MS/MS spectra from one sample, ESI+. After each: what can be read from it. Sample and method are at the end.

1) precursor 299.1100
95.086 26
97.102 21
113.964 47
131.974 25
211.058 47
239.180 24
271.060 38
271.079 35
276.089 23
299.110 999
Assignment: Ion formula probably C12H20NaO7+. This ion alone may not settle the call. It comes off at 45.9 min.

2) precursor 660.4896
57.071 72 (C4H9+)
71.086 162 (C5H11+)
85.102 208 (C6H13+)
87.045 103 (C4H7O2+)
89.060 999 (C4H9O2+)
117.091 99 (C6H13O2+)
133.086 759 (C6H13O3+)
177.112 241 (C8H17O4+)
229.216 63 (C14H29O2+)
317.211 174 (C20H29O3+)
Assignment: Tentatively CCCCCCCCCCOCCOCCOCCOCCOCCOCCOCCOCCOCCOCCOCCO or a related isomer (C32H66O12, [M+NH4]+). Likely class: Organooxygen compounds. Estimated probability 0.59. It comes off at 45.9 min.
Possible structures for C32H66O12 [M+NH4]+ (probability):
CCCCCCCCCCOCCOCCOCCOCCOCCOCCOCCOCCOCCOCCOCCO: 0.59
something else: 0.41

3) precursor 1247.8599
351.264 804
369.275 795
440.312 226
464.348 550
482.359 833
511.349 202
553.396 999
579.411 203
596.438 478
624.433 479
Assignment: The ion is C64H115N10O14+. Likely class: Peptidomimetics. Estimated probability 0.99. It comes off at 46.1 min.
Possible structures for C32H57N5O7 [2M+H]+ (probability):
emericellamide F, CCCCCCCCC(C)C1CC(=O)NCC(=O)NC(C(C)C)C(=O)NC(CC(C)C)C(=O)NC(C)C(=O)NC(C)C(=O)O1: 0.14
emericellamide E, CCCCCCCCCC1OC(=O)C(C)NC(=O)C(C)NC(=O)C(CC(C)C)NC(=O)C(C(C)C)NC(=O)CNC(=O)C1C: 0.03
something else: 0.83

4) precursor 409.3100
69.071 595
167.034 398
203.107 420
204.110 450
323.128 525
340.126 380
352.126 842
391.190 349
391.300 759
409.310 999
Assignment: The ion is C28H41O2+. This ion alone may not settle the call. Much of the strong signal is not assigned to this ion. It comes off at 46.1 min.

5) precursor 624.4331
72.082 867 (C4H10N+)
86.097 446 (C5H12N+)
161.092 204 (C6H13N2O3+)
185.129 260 (C9H17N2O2+)
252.196 235 (C15H26NO2+)
270.206 252 (C15H28NO3+)
351.264 999
369.275 849
464.348 287 (C26H46N3O4+)
482.359 509 (C26H48N3O5+)
Assignment: Tentatively emericellamide F, CCCCCCCCC(C)C1CC(=O)NCC(=O)NC(C(C)C)C(=O)NC(CC(C)C)C(=O)NC(C)C(=O)NC(C)C(=O)O1 or a related isomer (C32H57N5O7, [M+H]+). Likely class: Peptidomimetics. Estimated probability 0.51. It comes off at 46.2 min.
Possible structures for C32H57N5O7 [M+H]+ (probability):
emericellamide F, CCCCCCCCC(C)C1CC(=O)NCC(=O)NC(C(C)C)C(=O)NC(CC(C)C)C(=O)NC(C)C(=O)NC(C)C(=O)O1: 0.24
emericellamide E, CCCCCCCCCC1OC(=O)C(C)NC(=O)C(C)NC(=O)C(CC(C)C)NC(=O)C(C(C)C)NC(=O)CNC(=O)C1C: 0.11
something else: 0.65

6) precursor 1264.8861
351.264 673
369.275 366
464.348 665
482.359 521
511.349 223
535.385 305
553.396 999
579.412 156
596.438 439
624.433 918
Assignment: The ion is C64H118N11O14+. This ion alone may not settle the call. Much of the strong signal is not assigned to this ion. It comes off at 46.3 min.

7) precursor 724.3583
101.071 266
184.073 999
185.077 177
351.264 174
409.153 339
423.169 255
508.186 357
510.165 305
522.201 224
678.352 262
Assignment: Mass differences fit CH2O2 to 678.352. Small ions: 101.071 C4H9N2O+. No confident formula. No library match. It comes off at 46.3 min.

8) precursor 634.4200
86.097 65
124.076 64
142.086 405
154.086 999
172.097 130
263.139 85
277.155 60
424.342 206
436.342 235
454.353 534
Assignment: Small ions: 124.076 C7H10NO+, 86.097 C5H12N+. No confident formula. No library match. It comes off at 46.4 min.

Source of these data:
Source: Aspergillus nidulans
Instrument: Q Exactive
Study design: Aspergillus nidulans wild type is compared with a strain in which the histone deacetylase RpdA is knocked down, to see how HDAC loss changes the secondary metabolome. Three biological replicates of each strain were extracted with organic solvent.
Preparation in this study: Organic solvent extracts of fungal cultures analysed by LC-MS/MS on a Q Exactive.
Extract: organic solvent extract
Strain: FGSC A4
Genotype: wild type
Title: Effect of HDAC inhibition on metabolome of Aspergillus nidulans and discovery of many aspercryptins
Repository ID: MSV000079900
